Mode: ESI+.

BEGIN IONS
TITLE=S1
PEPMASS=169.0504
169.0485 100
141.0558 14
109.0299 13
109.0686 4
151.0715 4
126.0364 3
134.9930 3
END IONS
Ion formula C8H9O4+; adduct and structure open. This scan alone may not settle the call. RT = 134 s

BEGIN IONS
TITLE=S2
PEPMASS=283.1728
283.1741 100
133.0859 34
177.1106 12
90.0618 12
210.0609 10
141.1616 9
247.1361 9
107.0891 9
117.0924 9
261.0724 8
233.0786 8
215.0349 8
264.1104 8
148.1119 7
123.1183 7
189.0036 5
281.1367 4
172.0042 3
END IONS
Ion formula C12H27O7+; adduct and structure open. This scan alone may not settle the call. RT = 140 s

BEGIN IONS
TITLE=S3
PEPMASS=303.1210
137.0599 100 C8H9O2+
273.1115 12 C16H17O4+
227.1028 9
285.1104 8 C17H17O4+
138.0686 7
179.1129 7
243.1161 7
122.0394 6
141.0961 6
193.0695 6
225.0749 6 C11H13O5+
195.0976 5
196.0861 5
255.0993 5 C16H15O3+
213.0995 5
132.1017 5
91.0519 5
223.0722 5
278.9771 5
150.0632 5
222.9427 5
269.1231 4
END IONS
Ion C17H19O5+, likely [M+H]+ of C17H18O5; structure open. This scan alone may not settle the call. RT = 142 s.
Candidates for C17H18O5 [M+H]+, with the chance of each: 1,3-bis(4-hydroxy-2-methoxyphenyl)propan-1-one, COc1cc(O)ccc1CCC(=O)c1ccc(O)cc1OC (0.10) | 1,3-bis(2-hydroxy-4-methoxyphenyl)propan-1-one, COc1ccc(CCC(=O)c2ccc(OC)cc2O)c(O)c1 (0.03) | COc1ccc(CCC(=O)c2c(O)cc(C)cc2O)cc1O (0.03) | none of these (0.84)

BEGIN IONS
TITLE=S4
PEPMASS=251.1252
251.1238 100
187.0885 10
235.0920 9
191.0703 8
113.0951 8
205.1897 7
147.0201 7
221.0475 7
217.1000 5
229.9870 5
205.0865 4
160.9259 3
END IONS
Ion formula probably C12H20NaO4+. This scan alone may not settle the call. RT = 143 s

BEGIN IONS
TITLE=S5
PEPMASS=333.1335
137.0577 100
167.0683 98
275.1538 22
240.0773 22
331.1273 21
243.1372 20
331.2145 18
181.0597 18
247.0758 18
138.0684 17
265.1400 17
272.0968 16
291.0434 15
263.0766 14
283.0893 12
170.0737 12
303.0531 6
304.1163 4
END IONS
Ion formula C18H21O6+; adduct and structure open. This scan alone may not settle the call. Some main peaks are unassigned, so the spectrum may be mixed. RT = 148 s

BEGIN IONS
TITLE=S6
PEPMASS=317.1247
263.0900 100
281.1004 82 C15H13N4O2+
197.0781 79 C8H11N3O3+•
209.0796 73 C11H13O4+
178.0599 62 C8H8N3O2+
299.1135 44 C15H15N4O3+
194.0577 41
251.0816 38
253.1028 37
235.0850 32
227.0835 30
195.0602 30
210.0838 28
252.1018 27 C14H12N4O+•
179.0323 25 C9H7O4+
198.0741 25
245.0773 25 C12H11N3O3+•
191.0704 24 C11H11O3+
196.0798 24
162.0604 19
270.1045 17
183.1037 17 C13H13N+•
END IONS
Ion C15H17N4O4+, likely [M+H]+ of C15H16N4O4; structure open. RT = 149 s

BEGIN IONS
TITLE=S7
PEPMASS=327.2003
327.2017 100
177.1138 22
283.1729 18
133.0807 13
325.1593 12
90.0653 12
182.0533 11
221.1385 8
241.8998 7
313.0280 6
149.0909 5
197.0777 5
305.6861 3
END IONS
Ion formula C14H31O8+; adduct and structure open. RT = 150 s

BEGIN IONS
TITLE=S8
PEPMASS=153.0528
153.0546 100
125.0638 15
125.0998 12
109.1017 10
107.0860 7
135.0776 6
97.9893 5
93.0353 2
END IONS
No formula scored well. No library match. RT = 156 s

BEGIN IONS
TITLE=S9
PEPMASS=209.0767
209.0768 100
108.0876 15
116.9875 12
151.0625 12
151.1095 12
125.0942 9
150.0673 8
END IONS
Ion formula probably C9H14NaO4+. This scan alone may not settle the call. RT = 157 s

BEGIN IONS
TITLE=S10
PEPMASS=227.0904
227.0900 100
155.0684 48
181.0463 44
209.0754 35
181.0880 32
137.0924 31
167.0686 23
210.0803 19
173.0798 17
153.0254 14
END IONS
Ion formula C11H15O5+; adduct and structure open. This scan alone may not settle the call. RT = 158 s

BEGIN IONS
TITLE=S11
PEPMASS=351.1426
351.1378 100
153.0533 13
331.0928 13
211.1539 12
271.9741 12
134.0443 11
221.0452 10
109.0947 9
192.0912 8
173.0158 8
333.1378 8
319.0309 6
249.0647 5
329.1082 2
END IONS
Ion formula probably C16H24NaO7+. Another ion of the same compound would help confirm this. RT = 164 s

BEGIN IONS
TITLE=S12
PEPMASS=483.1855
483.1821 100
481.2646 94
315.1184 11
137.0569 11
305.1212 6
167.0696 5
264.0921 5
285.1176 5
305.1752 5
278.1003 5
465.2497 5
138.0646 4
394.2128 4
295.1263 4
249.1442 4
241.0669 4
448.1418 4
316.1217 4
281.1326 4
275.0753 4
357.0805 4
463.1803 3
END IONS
Ion formula probably C21H32NaO11+. Another ion of the same compound would help confirm this. RT = 166 s

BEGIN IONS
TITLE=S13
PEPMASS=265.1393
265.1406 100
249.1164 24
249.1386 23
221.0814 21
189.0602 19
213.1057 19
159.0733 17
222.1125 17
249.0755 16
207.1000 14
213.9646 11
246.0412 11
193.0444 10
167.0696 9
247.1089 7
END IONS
Ion formula probably C13H22NaO4+. Another ion of the same compound would help confirm this. Some main peaks are unassigned, so the spectrum may be mixed. RT = 170 s

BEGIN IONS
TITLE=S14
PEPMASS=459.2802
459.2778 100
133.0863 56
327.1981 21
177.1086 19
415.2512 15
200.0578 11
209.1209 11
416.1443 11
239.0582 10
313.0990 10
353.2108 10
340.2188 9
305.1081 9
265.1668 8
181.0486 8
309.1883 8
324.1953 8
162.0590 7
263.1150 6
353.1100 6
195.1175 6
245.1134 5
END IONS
Likely decaethylene glycol, OCCOCCOCCOCCOCCOCCOCCOCCOCCOCCO (C20H42O11, [M+H]+). RT = 172 s

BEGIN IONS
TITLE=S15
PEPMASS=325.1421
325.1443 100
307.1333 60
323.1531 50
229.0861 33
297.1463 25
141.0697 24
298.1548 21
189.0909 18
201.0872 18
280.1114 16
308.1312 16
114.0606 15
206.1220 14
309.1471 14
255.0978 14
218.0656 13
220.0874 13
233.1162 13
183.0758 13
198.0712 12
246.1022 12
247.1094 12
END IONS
Ion formula probably C20H21O4+. RT = 176 s

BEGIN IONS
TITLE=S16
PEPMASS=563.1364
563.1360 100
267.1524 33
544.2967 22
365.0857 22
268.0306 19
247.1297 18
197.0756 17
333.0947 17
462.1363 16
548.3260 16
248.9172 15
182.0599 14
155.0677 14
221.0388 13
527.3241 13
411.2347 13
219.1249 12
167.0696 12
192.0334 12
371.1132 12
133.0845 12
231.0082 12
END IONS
Ion formula probably C24H28NaO14+. Another ion of the same compound would help confirm this. RT = 178 s

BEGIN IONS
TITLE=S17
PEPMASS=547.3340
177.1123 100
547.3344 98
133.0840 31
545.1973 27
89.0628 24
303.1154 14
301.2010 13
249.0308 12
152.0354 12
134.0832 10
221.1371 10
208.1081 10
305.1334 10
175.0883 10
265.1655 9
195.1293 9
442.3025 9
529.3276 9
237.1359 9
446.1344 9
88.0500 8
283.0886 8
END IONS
Ion formula C24H51O13+; adduct and structure open. This scan alone may not settle the call. RT = 183 s

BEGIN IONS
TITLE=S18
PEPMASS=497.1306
181.0488 100 C9H9O4+
267.1563 40
177.0523 11
329.1027 11 C18H17O6+
343.1094 10
103.0372 9
197.1243 8
137.0618 8
365.2014 8
82.0720 8
167.0734 8
146.0551 7
339.1095 7
314.1200 7
354.1542 7
123.0415 7
287.0511 7
287.1483 7
191.0627 6
479.3021 6
304.0779 6
164.0721 6
END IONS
Ion formula C22H25O13+; adduct and structure open. This scan alone may not settle the call. RT = 188 s

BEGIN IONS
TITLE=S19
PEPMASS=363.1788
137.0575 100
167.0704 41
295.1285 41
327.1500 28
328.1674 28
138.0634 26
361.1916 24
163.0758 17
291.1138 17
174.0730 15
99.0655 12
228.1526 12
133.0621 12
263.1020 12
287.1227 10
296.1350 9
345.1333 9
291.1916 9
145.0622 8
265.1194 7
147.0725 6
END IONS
Ion formula C20H27O6+; adduct and structure open. Some main peaks are unassigned, so the spectrum may be mixed. RT = 189 s

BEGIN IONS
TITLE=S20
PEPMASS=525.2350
327.1587 100 C20H23O4+
137.0594 57 C8H9O2+
163.0740 46 C10H11O2+
267.1594 42 C15H23O4+
181.0455 41
345.1665 34 C20H25O5+
365.1133 27
263.1152 25
295.1316 24
343.0943 21
164.0760 20
325.0891 16 C15H17O8+
328.1661 14 C20H24O4+•
97.0283 14 C5H5O2+
300.0991 13 C17H16O5+•
217.1289 13
321.1091 13
237.0127 13
228.1291 12
237.0956 12 C9H17O7+
211.9970 11
176.0746 11
END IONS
Ion formula probably C26H37O11+. This scan alone may not settle the call. RT = 190 s

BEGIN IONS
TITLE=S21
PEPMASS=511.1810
181.0493 100 C9H9O4+
343.0982 21
182.0480 10
265.0951 5
285.1237 4
163.0700 4
199.0556 4
165.0903 3
267.1505 3
509.3175 3
160.0439 3
277.0979 3
324.9291 3
509.2265 3
299.1085 3
301.0698 3
END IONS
Ion C24H31O12+, likely [M+H]+ of C24H30O12; structure open. RT = 190 s

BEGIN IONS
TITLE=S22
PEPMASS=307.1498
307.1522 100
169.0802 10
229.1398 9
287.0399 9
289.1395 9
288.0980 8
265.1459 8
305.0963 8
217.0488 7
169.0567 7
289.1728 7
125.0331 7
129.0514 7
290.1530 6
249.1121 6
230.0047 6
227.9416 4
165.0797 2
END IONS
Ion formula probably C15H24NaO5+. This scan alone may not settle the call. RT = 193 s

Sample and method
Source: Homo sapiens
Instrument: maXis
Preparation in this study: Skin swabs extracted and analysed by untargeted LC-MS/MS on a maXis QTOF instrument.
Run details: clinical group: healthy; material: skin swab
Data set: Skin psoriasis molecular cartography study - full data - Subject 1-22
